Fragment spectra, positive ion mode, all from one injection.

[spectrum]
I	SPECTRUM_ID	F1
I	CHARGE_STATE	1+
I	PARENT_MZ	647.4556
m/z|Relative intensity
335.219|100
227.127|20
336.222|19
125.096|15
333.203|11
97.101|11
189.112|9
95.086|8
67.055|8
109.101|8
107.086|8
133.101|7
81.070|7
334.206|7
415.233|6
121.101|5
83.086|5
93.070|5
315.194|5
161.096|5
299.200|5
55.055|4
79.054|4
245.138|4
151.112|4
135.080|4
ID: Low-mass fragments fit 109.101 C8H13+, 107.086 C8H11+, 97.101 C7H13+, 95.086 C7H11+, 81.070 C6H9+, 67.055 C5H7+. RT 5.0 min.

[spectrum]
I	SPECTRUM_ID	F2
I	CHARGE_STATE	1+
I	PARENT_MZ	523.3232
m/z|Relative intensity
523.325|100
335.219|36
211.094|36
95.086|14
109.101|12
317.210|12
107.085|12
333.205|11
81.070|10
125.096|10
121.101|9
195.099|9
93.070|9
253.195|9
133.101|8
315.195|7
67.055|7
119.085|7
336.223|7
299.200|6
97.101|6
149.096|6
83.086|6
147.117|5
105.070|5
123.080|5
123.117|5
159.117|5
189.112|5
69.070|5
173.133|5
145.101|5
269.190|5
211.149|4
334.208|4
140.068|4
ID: Ion C27H48NaO8+, likely [M+Na]+ of C27H48O8; structure open. This scan alone may not settle the call. Estimated probability 0.72. RT 4.9 min.
Annotated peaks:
- 67.055 = C5H7+
- 69.070 = C5H9+
- 81.070 = C6H9+
- 83.086 = C6H11+
- 93.070 = C7H9+
- 95.086 = C7H11+
- 97.101 = C7H13+
- 105.070 = C8H9+
- 107.085 = C8H11+
- 109.101 = C8H13+
- 119.085 = C9H11+
- 123.080 = C8H11O+
- 123.117 = C9H15+
- 125.096 = C8H13O+
- 145.101 = C11H13+
- 147.117 = C11H15+
- 149.096 = C10H13O+
- 159.117 = C12H15+
- 173.133 = C13H17+
- 189.112 = C9H17O4+
- 195.099 = C9H16NaO3+
- 211.094 = C9H16NaO4+
- 211.149 = C16H19+
- 253.195 = C19H25+
- 299.200 = C18H28NaO2+
- 315.195 = C18H28NaO3+
- 317.210 = C18H30NaO3+
- 333.205 = C18H30NaO4+
- 335.219 = C18H32NaO4+
- 523.325 = precursor

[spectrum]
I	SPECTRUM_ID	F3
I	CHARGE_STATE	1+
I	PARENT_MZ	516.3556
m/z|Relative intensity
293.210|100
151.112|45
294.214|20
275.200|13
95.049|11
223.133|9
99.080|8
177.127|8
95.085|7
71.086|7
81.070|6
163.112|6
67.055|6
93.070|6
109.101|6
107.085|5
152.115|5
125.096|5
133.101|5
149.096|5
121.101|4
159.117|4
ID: Low-mass fragments fit 109.101 C8H13+, 107.085 C8H11+, 95.085 C7H11+, 93.070 C7H9+, 81.070 C6H9+, 71.086 C5H11+, 67.055 C5H7+. RT 4.9 min.

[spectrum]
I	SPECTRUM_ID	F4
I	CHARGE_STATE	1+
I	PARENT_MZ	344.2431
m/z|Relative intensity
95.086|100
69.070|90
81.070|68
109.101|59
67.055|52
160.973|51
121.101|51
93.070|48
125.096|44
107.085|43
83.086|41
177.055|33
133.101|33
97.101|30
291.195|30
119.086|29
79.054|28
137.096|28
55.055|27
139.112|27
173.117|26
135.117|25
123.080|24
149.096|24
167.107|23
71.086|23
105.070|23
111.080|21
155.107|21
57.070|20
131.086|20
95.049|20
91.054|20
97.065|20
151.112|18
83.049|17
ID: Ion C18H34NO5+, likely [M+NH4]+ of C18H30O5; structure open. This scan alone may not settle the call. Estimated probability 0.85. RT 5.0 min.
Annotated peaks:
- 55.055 = C4H7+
- 57.070 = C4H9+
- 67.055 = C5H7+
- 69.070 = C5H9+
- 71.086 = C5H11+
- 79.054 = C6H7+
- 81.070 = C6H9+
- 83.049 = C5H7O+
- 83.086 = C6H11+
- 91.054 = C7H7+
- 93.070 = C7H9+
- 95.049 = C6H7O+
- 95.086 = C7H11+
- 97.065 = C6H9O+
- 97.101 = C7H13+
- 105.070 = C8H9+
- 107.085 = C8H11+
- 109.101 = C8H13+
- 111.080 = C7H11O+
- 119.086 = C9H11+
- 123.080 = C8H11O+
- 125.096 = C8H13O+
- 131.086 = C10H11+
- 135.117 = C10H15+
- 137.096 = C9H13O+
- 139.112 = C9H15O+
- 149.096 = C10H13O+
- 151.112 = C10H15O+
- 155.107 = C9H15O2+
- 167.107 = C10H15O2+
- 173.117 = C9H17O3+
- 177.055 = C10H9O3+
- 291.195 = C18H27O3+ (2 H2O + NH3 lost)

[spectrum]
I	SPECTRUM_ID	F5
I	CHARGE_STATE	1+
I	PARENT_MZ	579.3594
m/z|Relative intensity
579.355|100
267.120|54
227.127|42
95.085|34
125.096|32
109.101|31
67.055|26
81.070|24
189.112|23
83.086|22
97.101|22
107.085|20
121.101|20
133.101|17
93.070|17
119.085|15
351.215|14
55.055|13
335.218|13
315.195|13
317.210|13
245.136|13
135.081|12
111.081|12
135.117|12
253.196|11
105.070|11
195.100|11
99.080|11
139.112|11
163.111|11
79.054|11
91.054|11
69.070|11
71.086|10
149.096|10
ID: Low-mass fragments fit 135.117 C10H15+, 119.085 C9H11+, 109.101 C8H13+, 107.085 C8H11+, 105.070 C8H9+, 97.101 C7H13+, 95.085 C7H11+, 93.070 C7H9+, 91.054 C7H7+, 83.086 C6H11+, 81.070 C6H9+, 79.054 C6H7+, 71.086 C5H11+, 69.070 C5H9+, 67.055 C5H7+, 55.055 C4H7+. Often a marker: 91.054 (benzyl or tropylium); isomers are possible. RT 5.0 min.

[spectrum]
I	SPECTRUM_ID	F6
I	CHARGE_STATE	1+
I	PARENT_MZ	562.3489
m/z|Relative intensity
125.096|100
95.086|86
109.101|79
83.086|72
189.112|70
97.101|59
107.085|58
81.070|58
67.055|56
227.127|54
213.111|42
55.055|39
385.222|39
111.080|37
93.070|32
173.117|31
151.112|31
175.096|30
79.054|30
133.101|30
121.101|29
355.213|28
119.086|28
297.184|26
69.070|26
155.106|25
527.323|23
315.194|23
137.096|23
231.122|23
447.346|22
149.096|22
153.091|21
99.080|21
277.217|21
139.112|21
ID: Ranked ion formulas (unconfirmed): C28H53NO8P+, score 0.25. Low-mass fragments fit 119.086 C9H11+, 109.101 C8H13+, 107.085 C8H11+, 97.101 C7H13+, 95.086 C7H11+, 93.070 C7H9+, 83.086 C6H11+, 81.070 C6H9+, 79.054 C6H7+, 69.070 C5H9+, 67.055 C5H7+, 55.055 C4H7+. RT 4.9 min.

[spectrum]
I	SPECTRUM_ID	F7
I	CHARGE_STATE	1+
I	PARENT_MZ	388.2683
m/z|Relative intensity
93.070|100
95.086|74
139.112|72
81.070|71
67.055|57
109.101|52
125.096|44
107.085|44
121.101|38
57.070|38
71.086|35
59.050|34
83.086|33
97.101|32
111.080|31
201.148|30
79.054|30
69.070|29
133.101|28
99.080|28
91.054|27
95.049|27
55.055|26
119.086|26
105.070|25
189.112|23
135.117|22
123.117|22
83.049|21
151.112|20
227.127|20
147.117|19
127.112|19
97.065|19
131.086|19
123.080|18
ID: Ion formula probably C20H38NO6+. Estimated probability 0.84. RT 5.0 min.
Annotated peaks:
- 55.055 = C4H7+
- 57.070 = C4H9+
- 59.050 = C3H7O+
- 67.055 = C5H7+
- 69.070 = C5H9+
- 71.086 = C5H11+
- 79.054 = C6H7+
- 81.070 = C6H9+
- 83.049 = C5H7O+
- 83.086 = C6H11+
- 91.054 = C7H7+
- 93.070 = C7H9+
- 95.049 = C6H7O+
- 95.086 = C7H11+
- 97.065 = C6H9O+
- 97.101 = C7H13+
- 99.080 = C6H11O+
- 105.070 = C8H9+
- 107.085 = C8H11+
- 109.101 = C8H13+
- 111.080 = C7H11O+
- 119.086 = C9H11+
- 123.080 = C8H11O+
- 123.117 = C9H15+
- 125.096 = C8H13O+
- 127.112 = C8H15O+
- 131.086 = C10H11+
- 135.117 = C10H15+
- 139.112 = C9H15O+
- 147.117 = C11H15+
- 151.112 = C10H15O+
- 189.112 = C9H17O4+
- 201.148 = C11H21O3+
- 227.127 = C12H19O4+

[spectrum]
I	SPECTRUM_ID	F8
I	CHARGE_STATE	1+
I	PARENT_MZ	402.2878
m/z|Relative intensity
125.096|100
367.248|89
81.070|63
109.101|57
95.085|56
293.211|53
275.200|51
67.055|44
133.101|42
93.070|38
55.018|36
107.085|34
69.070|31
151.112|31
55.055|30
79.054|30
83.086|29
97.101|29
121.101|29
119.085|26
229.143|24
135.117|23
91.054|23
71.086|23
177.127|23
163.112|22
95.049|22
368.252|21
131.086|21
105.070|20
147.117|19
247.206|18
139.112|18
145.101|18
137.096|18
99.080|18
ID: Ion C21H40NO6+, likely [M+NH4]+ of C21H36O6; structure open. Estimated probability 0.76. RT 5.0 min.
Annotated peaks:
- 55.018 = C3H3O+
- 55.055 = C4H7+
- 67.055 = C5H7+
- 69.070 = C5H9+
- 71.086 = C5H11+
- 79.054 = C6H7+
- 81.070 = C6H9+
- 83.086 = C6H11+
- 91.054 = C7H7+
- 93.070 = C7H9+
- 95.049 = C6H7O+
- 95.085 = C7H11+
- 97.101 = C7H13+
- 99.080 = C6H11O+
- 105.070 = C8H9+
- 107.085 = C8H11+
- 109.101 = C8H13+
- 119.085 = C9H11+
- 125.096 = C8H13O+
- 131.086 = C10H11+
- 135.117 = C10H15+
- 137.096 = C9H13O+
- 139.112 = C9H15O+
- 145.101 = C11H13+
- 147.117 = C11H15+
- 151.112 = C10H15O+
- 163.112 = C11H15O+
- 177.127 = C12H17O+
- 229.143 = C12H21O4+
- 275.200 = C18H27O2+
- 293.211 = C18H29O3+
- 367.248 = C21H35O5+ (H2O + NH3 lost)

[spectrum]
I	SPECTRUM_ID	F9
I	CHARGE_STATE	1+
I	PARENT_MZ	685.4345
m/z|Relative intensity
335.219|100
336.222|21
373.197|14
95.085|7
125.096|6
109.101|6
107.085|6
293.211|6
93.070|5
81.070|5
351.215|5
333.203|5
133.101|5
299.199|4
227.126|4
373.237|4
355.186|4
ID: Low-mass fragments fit 109.101 C8H13+, 107.085 C8H11+, 95.085 C7H11+, 93.070 C7H9+. RT 4.9 min.

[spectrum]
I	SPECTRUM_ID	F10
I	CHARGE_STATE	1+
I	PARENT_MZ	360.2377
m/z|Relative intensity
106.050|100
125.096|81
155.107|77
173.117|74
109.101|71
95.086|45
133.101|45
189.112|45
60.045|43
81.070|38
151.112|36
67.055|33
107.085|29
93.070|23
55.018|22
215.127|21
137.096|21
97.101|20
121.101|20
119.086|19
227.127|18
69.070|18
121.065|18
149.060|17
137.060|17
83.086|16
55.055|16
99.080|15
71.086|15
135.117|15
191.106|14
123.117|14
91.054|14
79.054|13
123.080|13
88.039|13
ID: Ion formula probably C18H34NO6+. Estimated probability 0.56. RT 5.0 min.
Annotated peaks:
- 55.018 = C3H3O+
- 55.055 = C4H7+
- 60.045 = C2H6NO+
- 67.055 = C5H7+
- 69.070 = C5H9+
- 71.086 = C5H11+
- 79.054 = C6H7+
- 81.070 = C6H9+
- 83.086 = C6H11+
- 88.039 = C3H6NO2+
- 91.054 = C7H7+
- 93.070 = C7H9+
- 95.086 = C7H11+
- 97.101 = C7H13+
- 99.080 = C6H11O+
- 106.050 = C3H8NO3+
- 107.085 = C8H11+
- 109.101 = C8H13+
- 119.086 = C9H11+
- 121.065 = C8H9O+
- 123.080 = C8H11O+
- 123.117 = C9H15+
- 125.096 = C8H13O+
- 135.117 = C10H15+
- 137.060 = C8H9O2+
- 137.096 = C9H13O+
- 149.060 = C9H9O2+
- 151.112 = C10H15O+
- 155.107 = C9H15O2+
- 173.117 = C9H17O3+
- 189.112 = C9H17O4+
- 191.106 = C12H15O2+
- 215.127 = C11H19O4+
- 227.127 = C12H19O4+

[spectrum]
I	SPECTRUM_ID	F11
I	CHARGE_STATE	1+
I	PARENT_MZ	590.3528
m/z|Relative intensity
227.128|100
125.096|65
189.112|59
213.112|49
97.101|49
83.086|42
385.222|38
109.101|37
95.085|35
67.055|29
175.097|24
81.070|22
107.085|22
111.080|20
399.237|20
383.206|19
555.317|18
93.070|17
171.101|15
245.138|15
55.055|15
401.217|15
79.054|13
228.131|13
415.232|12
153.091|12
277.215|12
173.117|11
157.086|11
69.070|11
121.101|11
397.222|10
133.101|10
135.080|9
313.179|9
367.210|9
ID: Ranked ion formulas (unconfirmed): C29H52NO11+, score 0.20. Neutral losses: H2O + NH3 to 555.317. Low-mass fragments fit 109.101 C8H13+, 107.085 C8H11+, 97.101 C7H13+, 95.085 C7H11+, 93.070 C7H9+, 83.086 C6H11+, 81.070 C6H9+, 79.054 C6H7+, 69.070 C5H9+, 67.055 C5H7+, 55.055 C4H7+. RT 4.9 min.

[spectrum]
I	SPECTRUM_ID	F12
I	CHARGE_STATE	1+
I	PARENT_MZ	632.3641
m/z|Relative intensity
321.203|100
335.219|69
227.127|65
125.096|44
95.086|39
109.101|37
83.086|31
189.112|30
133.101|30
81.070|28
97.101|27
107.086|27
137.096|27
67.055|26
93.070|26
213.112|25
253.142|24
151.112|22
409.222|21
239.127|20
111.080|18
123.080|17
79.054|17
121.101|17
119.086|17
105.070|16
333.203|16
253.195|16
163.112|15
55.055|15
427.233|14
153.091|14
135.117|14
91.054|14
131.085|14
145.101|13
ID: Ion formula probably C31H54NO12+. Estimated probability 0.56. RT 4.9 min.
Annotated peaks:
- 55.055 = C4H7+
- 67.055 = C5H7+
- 79.054 = C6H7+
- 81.070 = C6H9+
- 83.086 = C6H11+
- 91.054 = C7H7+
- 93.070 = C7H9+
- 95.086 = C7H11+
- 97.101 = C7H13+
- 105.070 = C8H9+
- 107.086 = C8H11+
- 109.101 = C8H13+
- 111.080 = C7H11O+
- 119.086 = C9H11+
- 123.080 = C8H11O+
- 125.096 = C8H13O+
- 131.085 = C10H11+
- 135.117 = C10H15+
- 137.096 = C9H13O+
- 145.101 = C11H13+
- 151.112 = C10H15O+
- 153.091 = C9H13O2+
- 163.112 = C11H15O+
- 189.112 = C9H17O4+
- 213.112 = C11H17O4+
- 227.127 = C12H19O4+
- 239.127 = C13H19O4+
- 253.142 = C14H21O4+
- 253.195 = C19H25+
- 333.203 = C20H29O4+
- 335.219 = C20H31O4+
- 409.222 = C22H33O7+
- 427.233 = C22H35O8+

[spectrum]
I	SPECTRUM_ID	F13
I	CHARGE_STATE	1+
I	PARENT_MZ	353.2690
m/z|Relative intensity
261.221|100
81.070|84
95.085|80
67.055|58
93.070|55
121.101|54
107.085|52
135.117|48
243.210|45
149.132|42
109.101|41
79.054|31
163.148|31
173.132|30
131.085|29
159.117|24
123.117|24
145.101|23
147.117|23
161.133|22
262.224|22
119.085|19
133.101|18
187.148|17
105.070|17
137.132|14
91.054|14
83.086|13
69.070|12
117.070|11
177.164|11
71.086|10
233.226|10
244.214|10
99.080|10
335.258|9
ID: Tentatively the lipid MG 18:3 (C21H36O4, [M+H]+). Estimated probability 0.57. RT 5.0 min.
Annotated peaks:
- 67.055 = C5H7+
- 69.070 = C5H9+
- 71.086 = C5H11+
- 79.054 = C6H7+
- 81.070 = C6H9+
- 83.086 = C6H11+
- 91.054 = C7H7+
- 93.070 = C7H9+
- 95.085 = C7H11+
- 99.080 = C6H11O+
- 105.070 = C8H9+
- 107.085 = C8H11+
- 109.101 = C8H13+
- 117.070 = C9H9+
- 119.085 = C9H11+
- 123.117 = C9H15+
- 131.085 = C10H11+
- 135.117 = C10H15+
- 137.132 = C10H17+
- 145.101 = C11H13+
- 147.117 = C11H15+
- 149.132 = C11H17+
- 159.117 = C12H15+
- 161.133 = C12H17+
- 163.148 = C12H19+
- 173.132 = C13H17+
- 177.164 = C13H21+
- 187.148 = C14H19+
- 233.226 = C17H29+
- 243.210 = C18H27+
- 261.221 = C18H29O+ (C3H8O3 lost)
- 335.258 = C21H35O3+ (H2O lost)

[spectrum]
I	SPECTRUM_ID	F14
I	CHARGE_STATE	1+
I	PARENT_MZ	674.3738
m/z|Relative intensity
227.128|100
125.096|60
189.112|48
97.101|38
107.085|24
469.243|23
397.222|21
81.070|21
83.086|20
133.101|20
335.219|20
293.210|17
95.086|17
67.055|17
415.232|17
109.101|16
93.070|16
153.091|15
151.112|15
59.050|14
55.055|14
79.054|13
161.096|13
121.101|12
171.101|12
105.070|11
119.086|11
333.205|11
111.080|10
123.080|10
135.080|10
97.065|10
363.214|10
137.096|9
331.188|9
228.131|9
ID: Ranked ion formulas (unconfirmed): C33H56NO13+, score 0.19. Low-mass fragments fit 119.086 C9H11+, 109.101 C8H13+, 107.085 C8H11+, 105.070 C8H9+, 97.101 C7H13+, 95.086 C7H11+, 93.070 C7H9+, 83.086 C6H11+, 81.070 C6H9+, 79.054 C6H7+, 67.055 C5H7+, 59.050 C3H7O+, 55.055 C4H7+. RT 4.9 min.

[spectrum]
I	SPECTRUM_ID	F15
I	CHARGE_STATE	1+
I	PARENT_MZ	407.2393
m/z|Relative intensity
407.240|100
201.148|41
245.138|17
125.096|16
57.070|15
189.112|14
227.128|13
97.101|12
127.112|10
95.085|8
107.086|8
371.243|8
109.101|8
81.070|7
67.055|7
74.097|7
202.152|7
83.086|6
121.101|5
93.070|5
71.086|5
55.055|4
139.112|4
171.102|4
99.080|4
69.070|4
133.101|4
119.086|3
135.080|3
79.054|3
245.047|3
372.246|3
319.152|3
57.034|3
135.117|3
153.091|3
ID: Ion C21H36NaO6+, likely [M+Na]+ of C21H36O6; structure open. This scan alone may not settle the call. Estimated probability 0.77. RT 5.0 min.
Annotated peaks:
- 55.055 = C4H7+
- 57.034 = C3H5O+
- 57.070 = C4H9+
- 67.055 = C5H7+
- 69.070 = C5H9+
- 71.086 = C5H11+
- 79.054 = C6H7+
- 81.070 = C6H9+
- 83.086 = C6H11+
- 93.070 = C7H9+
- 95.085 = C7H11+
- 97.101 = C7H13+
- 99.080 = C6H11O+
- 107.086 = C8H11+
- 109.101 = C8H13+
- 119.086 = C9H11+
- 125.096 = C8H13O+
- 127.112 = C8H15O+
- 135.080 = C9H11O+
- 135.117 = C10H15+
- 139.112 = C9H15O+
- 153.091 = C9H13O2+
- 171.102 = C9H15O3+
- 189.112 = C9H17O4+
- 201.148 = C11H21O3+
- 227.128 = C12H19O4+
- 245.138 = C12H21O5+
- 319.152 = C16H24NaO5+ (C5H12O lost)
- 407.240 = precursor

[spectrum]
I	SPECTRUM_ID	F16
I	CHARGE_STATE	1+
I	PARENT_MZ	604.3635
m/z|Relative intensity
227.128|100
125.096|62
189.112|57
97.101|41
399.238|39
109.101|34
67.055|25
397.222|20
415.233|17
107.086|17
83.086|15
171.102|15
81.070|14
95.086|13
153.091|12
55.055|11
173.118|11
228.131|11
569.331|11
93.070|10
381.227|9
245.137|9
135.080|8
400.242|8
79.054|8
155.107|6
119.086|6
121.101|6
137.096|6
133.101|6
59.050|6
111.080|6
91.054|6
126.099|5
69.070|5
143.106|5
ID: Ion formula probably C30H54NO11+. RT 5.0 min.
Annotated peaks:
- 55.055 = C4H7+
- 59.050 = C3H7O+
- 67.055 = C5H7+
- 69.070 = C5H9+
- 79.054 = C6H7+
- 81.070 = C6H9+
- 83.086 = C6H11+
- 91.054 = C7H7+
- 93.070 = C7H9+
- 95.086 = C7H11+
- 97.101 = C7H13+
- 107.086 = C8H11+
- 109.101 = C8H13+
- 111.080 = C7H11O+
- 119.086 = C9H11+
- 125.096 = C8H13O+
- 135.080 = C9H11O+
- 137.096 = C9H13O+
- 143.106 = C8H15O2+
- 153.091 = C9H13O2+
- 155.107 = C9H15O2+
- 171.102 = C9H15O3+
- 173.118 = C9H17O3+
- 189.112 = C9H17O4+
- 227.128 = C12H19O4+
- 245.137 = C12H21O5+
- 381.227 = C21H33O6+
- 397.222 = C21H33O7+
- 399.238 = C21H35O7+
- 415.233 = C21H35O8+
- 569.331 = C30H49O10+ (H2O + NH3 lost)

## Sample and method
Sample origin: Mus musculus
MS platform: Q Exactive
Preparation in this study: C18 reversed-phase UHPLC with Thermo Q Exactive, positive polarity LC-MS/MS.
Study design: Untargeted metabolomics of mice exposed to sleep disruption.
Treatment: sleep disruption (group not specified)
Method: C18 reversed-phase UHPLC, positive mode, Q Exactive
Strain: C57BL/6N
Title: ONR MouseStudy
Tags: Sleep disruption
